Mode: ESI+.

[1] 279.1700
{"mz": [86.0965, 165.0910, 120.0808, 166.0856, 130.0499, 279.1702, 87.0997, 137.0959], "intensity": [999, 358, 191, 109, 60, 32, 21, 20], "ann": ["C5H12N+ (C10H11NO3 lost)", "C10H13O2+ (C5H10N2O lost)", "C8H10N+ (C7H13NO3 lost)", "C9H12NO2+ (C6H11NO lost)", "C5H8NO3+ (C10H15N lost)", "C15H23N2O3+ precursor", "", ""]}
-> Tentatively H-Leu-Phe-OH, CC(C)CC(N)C(=O)NC(Cc1ccccc1)C(=O)O or a related isomer (C15H22N2O3, [M+H]+). Class: Carboxylic acids and derivatives. tR 160 s.
Structure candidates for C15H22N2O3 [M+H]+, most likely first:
50% H-Leu-Phe-OH, CC(C)CC(N)C(=O)NC(Cc1ccccc1)C(=O)O
6% H-Ile-Phe, CCC(C)C(N)C(=O)NC(Cc1ccccc1)C(=O)O
44% other

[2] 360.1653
{"mz": [149.0961, 141.0181, 70.0654, 325.1277, 85.0284, 173.0960, 159.0288, 213.1233, 113.0233, 120.0808, 131.0338, 150.0995, 121.0647, 217.1335, 73.0286, 245.1285, 159.0803, 116.0705, 103.0389, 183.1005, 71.0130, 167.1067], "intensity": [999, 311, 160, 146, 133, 102, 85, 81, 71, 56, 56, 46, 45, 43, 40, 34, 30, 29, 28, 27, 26, 23], "ann": ["C10H13O+", "C6H5O4+", "", "C16H21O7+ (H2O + NH3 lost)", "C4H5O2+", "C12H13O+ (C4H13NO7 lost)", "C6H7O5+", "", "C5H5O3+", "", "C5H7O4+", "", "C8H9O+", "", "C3H5O2+", "", "", "", "", "", "", ""]}
-> Likely formula C16H22O8 ([M+NH4]+, ion C16H26NO8+). tR 158 s.

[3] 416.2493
{"mz": [99.0440, 202.1073, 117.0545, 89.0596, 73.0286, 161.0807, 123.1166, 239.1249, 145.0494, 133.0856, 114.0662, 216.1228, 116.0710, 85.0284, 181.0856, 381.2130, 61.0400, 205.1070, 81.0699, 100.0473, 72.0810, 86.0964], "intensity": [999, 195, 131, 111, 94, 62, 56, 56, 53, 51, 43, 36, 36, 30, 30, 29, 28, 26, 25, 24, 24, 24], "ann": ["C5H7O2+", "C9H16NO4+", "C5H9O3+", "C4H9O2+", "C3H5O2+", "C7H13O4+", "C9H15+", "", "C6H9O4+", "C6H13O3+", "", "", "", "", "", "", "", "", "", "", "", ""]}
-> Likely formula C17H34O10 ([M+NH4]+, ion C17H38NO10+). tR 159 s.
Structure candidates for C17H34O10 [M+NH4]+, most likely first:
26% O=C(O)CCOCCOCCOCCOCCOCCOCCOCCO
5% O=C(CCOCCOCCOCCOCCOCCOCCO)OCCO (in silico)
3% O=C(CCOCCOCCOCCOCCO)OCCOCCOCCO (in silico)
66% other

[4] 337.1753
{"mz": [337.1754, 85.0285, 148.0756, 176.0706, 94.0651, 60.0812, 278.1017, 194.0810, 185.0443, 144.1019, 130.0650, 135.0446, 133.0414, 149.0794, 177.0743, 101.0234, 130.0862, 69.0701, 57.0339, 97.0647, 162.1122, 86.0317], "intensity": [999, 844, 734, 636, 473, 180, 165, 134, 117, 86, 76, 68, 38, 36, 34, 32, 32, 25, 25, 24, 22, 19], "ann": ["C17H25N2O5+ precursor", "C4H5O2+", "C9H10NO+ (C8H15NO4 lost)", "C10H10NO2+ (C7H15NO3 lost)", "C6H8N+", "C3H10N+", "C14H16NO5+ (C3H9N lost)", "C10H12NO3+ (C7H13NO2 lost)", "C8H9O5+ (C9H16N2 lost)", "C7H14NO2+ (C10H11NO3 lost)", "C9H8N+", "C8H7O2+", "", "", "", "", "", "", "", "", "", ""]}
-> Tentative composition C17H25N2O5+. tR 158 s.
Structure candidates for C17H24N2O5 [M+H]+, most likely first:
14% C[N+](C)(C)CC(CC(=O)[O-])OC(=O)CCC(=O)Nc1ccccc1 (in silico)
86% other

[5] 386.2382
{"mz": [89.0597, 133.0858, 113.0596, 177.1121, 87.0441, 351.2018, 211.0960, 161.0089, 133.0414, 193.0626, 131.0703, 165.0909, 119.0854, 86.0965, 189.0910, 283.1752, 175.0971, 116.0708, 85.0285, 219.1226, 107.0700, 69.0338], "intensity": [999, 512, 343, 282, 234, 163, 71, 63, 54, 51, 49, 49, 49, 42, 30, 29, 28, 27, 26, 24, 23, 22], "ann": ["C4H9O2+", "C6H13O3+", "C6H9O2+", "C8H17O4+", "C4H7O2+", "C16H31O8+ (H2O + NH3 lost)", "C11H15O4+ (C5H21NO5 lost)", "C5H5O6+", "", "", "C6H11O3+", "C10H13O2+", "C9H11+", "", "", "", "", "", "", "", "", ""]}
-> Likely formula C16H32O9 ([M+NH4]+, ion C16H36NO9+). tR 161 s.

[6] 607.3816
{"mz": [213.1233, 197.1284, 70.0654, 296.1962, 169.1335, 395.2657, 116.0706, 367.2704, 72.0811, 214.1266, 312.1909, 297.1986, 171.1490], "intensity": [999, 725, 519, 507, 391, 236, 128, 116, 47, 45, 42, 35, 32], "ann": ["C10H17N2O3+", "C10H17N2O2+", "C4H8N+", "C15H26N3O3+", "C9H17N2O+", "C20H35N4O4+", "C5H10NO2+", "", "C4H10N+", "", "C15H26N3O4+", "", ""]}
-> Tentatively CC(C)C(NC(=O)C1CCCN1)C(=O)NC(C(=O)NC(C(=O)N1CCCC1C(=O)N1CCCC1C(=O)O)C(C)C)C(C)C or a related isomer (C30H50N6O7, [M+H]+). Class: Polypeptides. tR 164 s.
Structure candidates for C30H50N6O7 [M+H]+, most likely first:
62% CC(C)C(NC(=O)C1CCCN1)C(=O)NC(C(=O)NC(C(=O)N1CCCC1C(=O)N1CCCC1C(=O)O)C(C)C)C(C)C
38% other

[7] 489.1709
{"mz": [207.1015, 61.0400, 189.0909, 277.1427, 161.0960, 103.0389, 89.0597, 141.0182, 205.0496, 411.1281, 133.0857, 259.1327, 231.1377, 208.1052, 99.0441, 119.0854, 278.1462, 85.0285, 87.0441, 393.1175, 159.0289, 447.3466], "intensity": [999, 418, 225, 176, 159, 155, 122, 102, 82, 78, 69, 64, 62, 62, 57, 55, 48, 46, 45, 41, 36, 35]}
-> Tentative formulas, best first: C20H29N2O12+ (score 0.84, explains 100%). The first would be C20H28N2O12 as [M+H]+. If C20H29N2O12+: main product ions: 411.1281 C19H23O10+, 393.1175 C19H21O9+, 277.1427 C16H21O4+, 259.1327 C16H19O3+, 231.1377 C15H19O2+, 207.1015 C12H15O3+, 205.0496 C11H9O4+, 189.0909 C12H13O2+, 161.0960 C11H13O+, 141.0182 C6H5O4+, 133.0857 C6H13O3+, 119.0854 C9H11+, 103.0389 C4H7O3+, 99.0441 C5H7O2+, 89.0597 C4H9O2+, 87.0441 C4H7O2+, 85.0285 C4H5O2+. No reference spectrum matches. tR 166 s.

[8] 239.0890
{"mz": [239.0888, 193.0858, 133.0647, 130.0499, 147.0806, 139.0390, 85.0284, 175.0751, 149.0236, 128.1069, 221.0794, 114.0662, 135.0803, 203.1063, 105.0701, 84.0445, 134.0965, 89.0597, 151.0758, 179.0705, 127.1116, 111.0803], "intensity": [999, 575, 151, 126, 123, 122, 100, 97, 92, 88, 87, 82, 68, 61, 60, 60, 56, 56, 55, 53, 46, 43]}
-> Ion formula C10H16NaO5+; adduct and structure open. Another ion of the same compound would help confirm this. tR 159 s.

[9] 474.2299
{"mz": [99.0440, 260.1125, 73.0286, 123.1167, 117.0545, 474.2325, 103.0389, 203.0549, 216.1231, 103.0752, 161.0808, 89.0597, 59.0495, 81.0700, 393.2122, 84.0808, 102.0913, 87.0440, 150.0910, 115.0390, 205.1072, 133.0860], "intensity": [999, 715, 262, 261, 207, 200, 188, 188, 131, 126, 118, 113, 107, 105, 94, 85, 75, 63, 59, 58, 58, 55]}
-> Small ions: 133.0860 C6H13O3+, 123.1167 C9H15+, 117.0545 C5H9O3+, 115.0390 C5H7O3+, 103.0752 C5H11O2+, 103.0389 C4H7O3+, 102.0913 C5H12NO+, 99.0440 C5H7O2+, 89.0597 C4H9O2+, 87.0440 C4H7O2+, 84.0808 C5H10N+, 81.0700 C6H9+, 73.0286 C3H5O2+, 59.0495 C3H7O+. Tentative formulas, best first: C20H37NNaO10+ (score 0.24, explains 100%). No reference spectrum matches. tR 168 s.

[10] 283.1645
{"mz": [85.0285, 150.0914, 192.1017, 196.0969, 179.0702, 61.0400, 136.0756, 238.1074, 121.1013, 95.0854, 133.1011, 123.0803, 81.0700, 137.0596, 225.1119, 165.0546, 201.1636, 119.0854, 93.0698, 105.0700, 107.0492, 182.0809], "intensity": [999, 996, 792, 432, 340, 294, 248, 203, 176, 158, 133, 127, 122, 103, 98, 92, 90, 87, 86, 86, 82, 78], "ann": ["C4H5O2+ (C10H18N2O2 lost)", "C9H12NO+ (C5H11NO3 lost)", "C11H14NO2+ (C3H9NO2 lost)", "C10H14NO3+ (C4H9NO lost)", "C10H11O3+ (C4H12N2O lost)", "", "C8H10NO+ (C6H13NO3 lost)", "C12H16NO4+ (C2H7N lost)", "C9H13+ (C5H10N2O4 lost)", "C7H11+ (C7H12N2O4 lost)", "C10H13+ (C4H10N2O4 lost)", "C8H11O+ (C6H12N2O3 lost)", "C6H9+", "C8H9O2+ (C6H14N2O2 lost)", "C12H17O4+ (C2H6N2 lost)", "C9H9O3+ (C5H14N2O lost)", "", "C9H11+ (C5H12N2O4 lost)", "C7H9+ (C7H14N2O4 lost)", "C8H9+ (C6H14N2O4 lost)", "C7H7O+ (C7H16N2O3 lost)", "C9H12NO3+ (C5H11NO lost)"]}
-> Tentative composition C14H23N2O4+. Another ion of the same compound would help confirm this. tR 169 s.

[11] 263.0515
{"mz": [122.0269, 130.0498, 134.0092, 164.0376, 88.0393, 100.0215, 76.0217, 84.0445, 118.0320, 146.0270, 58.0656, 67.0420, 105.0005, 163.9834], "intensity": [999, 406, 313, 258, 255, 135, 128, 126, 107, 80, 43, 34, 27, 21], "ann": ["C3H8NO2S+ (C6H7NOS lost)", "C5H8NO3+ (piece *CC(NC(C)=O)C(=O)O)", "C4H8NS2+ (piece *SC(=S)NCC=C)", "C5H10NO3S+ (piece *SCC(NC(C)=O)C(=O)O)", "C3H6NO2+ (C6H9NOS2 lost)", "C4H6NS+ (piece *C(=S)NCC=C)", "C2H6NS+ (C7H9NO3S lost)", "C4H6NO+ (C5H9NO2S2 lost)", "C4H8NOS+ (C5H7NO2S lost)", "C5H8NO2S+ (C4H7NOS lost)", "C3H8N+", "", "", ""]}
-> [M+H]+ of C9H14N2O3S2, probably N-Acetyl-S-(N-allylthiocarbamoyl)-cysteine, C=CCNC(=S)SCC(NC(C)=O)C(=O)O. Class: Carboxylic acids and derivatives. tR 162 s.
Structure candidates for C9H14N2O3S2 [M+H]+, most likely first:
74% N-Acetyl-S-(N-allylthiocarbamoyl)-cysteine, C=CCNC(=S)SCC(NC(C)=O)C(=O)O
26% other

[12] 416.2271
{"mz": [99.0440, 202.1073, 117.0546, 416.2270, 89.0597, 73.0286, 123.1167, 145.0495, 161.0808, 216.1231, 133.0858, 81.0700, 55.0183, 100.0473, 84.0808, 203.1092, 102.0913], "intensity": [999, 304, 136, 106, 105, 103, 84, 63, 61, 55, 48, 31, 30, 24, 24, 23, 21], "ann": ["C5H7O2+", "C9H16NO4+", "C5H9O3+", "C20H34NO8+ precursor", "C4H9O2+", "C3H5O2+", "C9H15+", "C6H9O4+", "C7H13O4+", "C10H18NO4+", "C6H13O3+", "", "", "", "", "", ""]}
-> Tentative composition C20H34NO8+. tR 158 s.

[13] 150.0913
{"mz": [150.0912, 118.0650, 121.0647, 98.0236, 86.0600, 123.0803, 89.0183, 91.0542, 135.0678, 61.0400, 93.0698, 105.0698, 119.0728, 107.0289, 133.0647, 135.0075, 105.0334, 116.9972, 95.0856, 107.0853, 122.0679, 81.0699], "intensity": [999, 700, 551, 434, 186, 157, 129, 124, 100, 94, 82, 64, 53, 52, 48, 45, 42, 38, 36, 30, 27, 26], "ann": ["C9H12NO+ precursor", "C8H8N+ (CH4O lost)", "C8H9O+ (CH3N lost)", "", "C4H8NO+ (C5H4 lost)", "C8H11O+ (HCN lost)", "", "C7H7+ (C2H5NO lost)", "C8H9NO+•", "", "C7H9+ (C2H3NO lost)", "C8H9+ (CH3NO lost)", "", "", "C9H9O+ (NH3 lost)", "", "C7H5O+ (C2H7N lost)", "", "C7H11+ (C2HNO lost)", "C8H11+ (HNCO lost)", "", ""]}
-> Tentative composition C9H12NO+. Possibly formed in the source. tR 168 s.

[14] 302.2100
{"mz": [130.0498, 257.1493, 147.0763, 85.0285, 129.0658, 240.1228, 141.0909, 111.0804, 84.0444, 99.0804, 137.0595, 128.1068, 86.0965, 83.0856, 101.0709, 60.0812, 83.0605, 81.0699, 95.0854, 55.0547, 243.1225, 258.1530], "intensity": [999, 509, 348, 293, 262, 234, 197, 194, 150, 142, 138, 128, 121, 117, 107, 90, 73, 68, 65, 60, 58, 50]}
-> Small ions: 141.0909 C8H13O2+, 128.1068 C7H14NO+, 111.0804 C7H11O+, 101.0709 C4H9N2O+, 99.0804 C6H11O+, 95.0854 C7H11+, 86.0965 C5H12N+, 85.0285 C4H5O2+, 84.0444 C4H6NO+, 83.0856 C6H11+, 83.0605 C4H7N2+, 81.0699 C6H9+, 60.0812 C3H10N+, 55.0547 C4H7+. No formula scored well. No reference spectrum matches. tR 158 s.

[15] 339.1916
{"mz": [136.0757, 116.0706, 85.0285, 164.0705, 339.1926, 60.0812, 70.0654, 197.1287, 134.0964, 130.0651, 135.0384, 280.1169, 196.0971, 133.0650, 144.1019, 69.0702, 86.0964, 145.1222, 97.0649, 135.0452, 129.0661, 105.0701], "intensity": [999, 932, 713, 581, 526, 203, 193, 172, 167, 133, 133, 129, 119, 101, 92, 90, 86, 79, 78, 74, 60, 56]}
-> Tentative formulas, best first: C17H27N2O5+ (score 0.59, explains 93%). If C17H27N2O5+: main product ions: 280.1169 C14H18NO5+, 197.1287 C10H17N2O2+, 196.0971 C10H14NO3+, 164.0705 C9H10NO2+, 145.1222 C8H17O2+, 144.1019 C7H14NO2+, 136.0757 C8H10NO+, 134.0964 C9H12N+, 133.0650 C9H9O+, 130.0651 C9H8N+, 129.0661 C5H9N2O2+, 116.0706 C5H10NO2+, 105.0701 C8H9+, 97.0649 C6H9O+, 86.0964 C5H12N+, 85.0285 C4H5O2+, 70.0654 C4H8N+, 69.0702 C5H9+, 60.0812 C3H10N+. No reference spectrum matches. tR 163 s.

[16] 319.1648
{"mz": [85.0284, 130.0650, 319.1644, 60.0812, 176.0705, 241.1433, 139.1116, 260.0912, 144.1018, 86.0317, 77.0057, 97.1011, 94.0321, 69.0701, 242.1465, 111.1167, 277.1168, 231.1103], "intensity": [999, 385, 303, 153, 139, 107, 104, 61, 57, 43, 43, 40, 39, 36, 29, 27, 24, 22], "ann": ["C4H5O2+ acylcarnitine marker", "C9H8N+ indolylmethyl (quinolinium)", "C17H23N2O4+ precursor", "C3H10N+ protonated trimethylamine", "C10H10NO2+ (piece *OC(=O)Cc1c[nH]c2ccccc12)", "C13H21O4+ (C4H2N2 lost)", "C9H15O+ (C8H8N2O3 lost)", "C14H14NO4+ (C3H9N lost)", "C7H14NO2+ (piece *C(CC(=O)[O-])C[N+](C)(C)C)", "", "", "", "", "", "", "", "", ""]}
-> [M+H]+ of C17H22N2O4, probably C[N+](C)(C)CC(CC(=O)[O-])OC(=O)Cc1c[nH]c2ccccc12. tR 157 s.
Structure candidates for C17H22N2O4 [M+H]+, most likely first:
71% C[N+](C)(C)CC(CC(=O)[O-])OC(=O)Cc1c[nH]c2ccccc12
29% other

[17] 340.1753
{"mz": [85.0285, 340.1747, 116.0706, 133.0648, 136.0756, 281.1013, 60.0812, 105.0699, 70.0653, 151.0752, 197.1281, 161.0595, 179.0706, 137.0597, 144.1017, 150.0913, 135.0445, 119.0857, 86.0965, 58.0656, 209.0921, 136.0479], "intensity": [999, 576, 508, 344, 323, 255, 188, 163, 121, 90, 87, 86, 81, 76, 74, 63, 60, 60, 59, 56, 54, 54], "ann": ["C4H5O2+", "C17H26NO6+ precursor", "C5H10NO2+", "C9H9O+", "C8H10NO+", "C14H17O6+ (C3H9N lost)", "C3H10N+", "C8H9+", "C4H8N+", "C9H11O2+ (C8H15NO4 lost)", "", "C10H9O2+ (C7H17NO4 lost)", "C10H11O3+ (C7H15NO3 lost)", "C8H9O2+", "C7H14NO2+ (C10H12O4 lost)", "C9H12NO+ (C8H14O5 lost)", "C8H7O2+", "C9H11+", "C5H12N+", "C3H8N+", "", ""]}
-> Likely formula C17H25NO6 ([M+H]+, ion C17H26NO6+). Class: Fatty Acyls. tR 160 s.

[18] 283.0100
{"mz": [265.9807, 223.9706, 143.0729, 117.0573, 61.0400, 167.0811, 109.0648, 237.0020, 266.9839, 137.0594, 130.0501, 134.0964, 158.0837, 135.0999, 209.9914, 224.9735, 195.9754, 265.1057, 219.1013, 187.0627, 81.0700, 283.0071], "intensity": [999, 895, 175, 158, 131, 68, 60, 55, 54, 53, 49, 43, 42, 39, 38, 37, 37, 30, 29, 28, 25, 25], "ann": ["C11H9BrNO2+ (NH3 lost)", "C9H7BrNO+ (C2H5NO lost)", "C10H9N+•", "C8H7N+•", "", "C8H11N2O2+ (C3HBr lost)", "C7H9O+ (C4H3BrN2O lost)", "C10H10BrN2+ (CH2O2 lost)", "", "C8H9O2+ (C3H3BrN2 lost)", "", "C9H12N+ (C2BrNO2 lost)", "", "", "", "", "", "", "", "", "", "C11H12BrN2O2+ precursor"]}
-> Tentative composition C11H12BrN2O2+. tR 163 s.

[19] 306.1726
{"mz": [145.0681, 85.0285, 306.1722, 69.0702, 247.0994, 167.1067, 115.0754, 130.0861, 61.0111, 60.0812, 199.0964, 99.0804, 122.0271, 71.0858, 120.0115, 61.0401, 117.0731, 265.1183, 88.0394, 97.0648, 185.1172, 191.1063], "intensity": [999, 819, 765, 238, 238, 200, 174, 174, 169, 148, 147, 144, 139, 89, 85, 85, 83, 73, 72, 71, 69, 51], "ann": ["C7H13OS+ (C7H15NO3 lost)", "C4H5O2+", "C14H28NO4S+ precursor", "C5H9+", "C11H19O4S+ (C3H9N lost)", "C10H15O2+ (C4H13NO2S lost)", "C6H11O2+ (C8H17NO2S lost)", "C6H12NO2+ (C8H16O2S lost)", "C2H5S+", "C3H10N+", "C10H15O4+ (C4H13NS lost)", "C6H11O+", "C3H8NO2S+ (C11H20O2 lost)", "C5H11+", "C3H6NO2S+ (C11H22O2 lost)", "", "C6H13S+ (C8H15NO4 lost)", "", "C3H6NO2+", "C6H9O+", "C10H17O3+ (C4H11NOS lost)", "C12H15O2+ (C2H13NO2S lost)"]}
-> Likely formula C14H27NO4S ([M+H]+, ion C14H28NO4S+). tR 169 s.
Structure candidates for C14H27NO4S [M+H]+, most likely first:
21% CSCCCCCC(=O)OC(CC(=O)[O-])C[N+](C)(C)C (in silico)
79% other

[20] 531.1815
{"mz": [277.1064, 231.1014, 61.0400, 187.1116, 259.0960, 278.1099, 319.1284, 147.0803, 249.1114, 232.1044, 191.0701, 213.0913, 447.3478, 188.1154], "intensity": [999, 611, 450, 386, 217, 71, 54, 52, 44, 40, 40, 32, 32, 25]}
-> Tentative formulas, best first: C22H31N2O13+ (score 0.35, explains 97%). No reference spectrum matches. tR 170 s.

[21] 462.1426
{"mz": [197.0630, 286.1103, 163.0753, 103.0390, 164.0828, 85.0285, 198.0664, 269.0840, 141.0181, 121.0643, 75.0265, 131.0336], "intensity": [999, 303, 182, 59, 52, 49, 37, 36, 29, 23, 21, 21], "ann": ["C10H13O2S+", "C13H20NO4S+ (C6H8O6 lost)", "C10H11O2+", "C4H7O3+", "", "C4H5O2+", "", "", "", "", "", ""]}
-> Likely formula C19H27NO10S ([M+H]+, ion C19H28NO10S+). tR 162 s.

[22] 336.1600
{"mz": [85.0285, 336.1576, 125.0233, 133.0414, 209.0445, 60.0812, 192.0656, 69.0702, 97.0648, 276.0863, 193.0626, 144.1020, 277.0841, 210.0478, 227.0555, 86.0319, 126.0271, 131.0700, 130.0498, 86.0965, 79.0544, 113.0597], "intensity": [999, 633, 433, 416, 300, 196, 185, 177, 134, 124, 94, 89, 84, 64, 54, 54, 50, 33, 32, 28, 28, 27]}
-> Small ions: 144.1020 C7H14NO2+, 125.0233 C6H5O3+, 97.0648 C6H9O+, 85.0285 C4H5O2+, 69.0702 C5H9+, 60.0812 C3H10N+. No formula scored well. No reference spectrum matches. tR 164 s.

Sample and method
Sample origin: Homo sapiens
Instrument: Q Exactive
Preparation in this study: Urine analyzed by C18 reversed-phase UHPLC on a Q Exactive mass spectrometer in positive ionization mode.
This injection: method: C18 RP-UHPLC positive mode, Q Exactive; clinical group: healthy; material: urine
Project: SEED Grants - - Urine
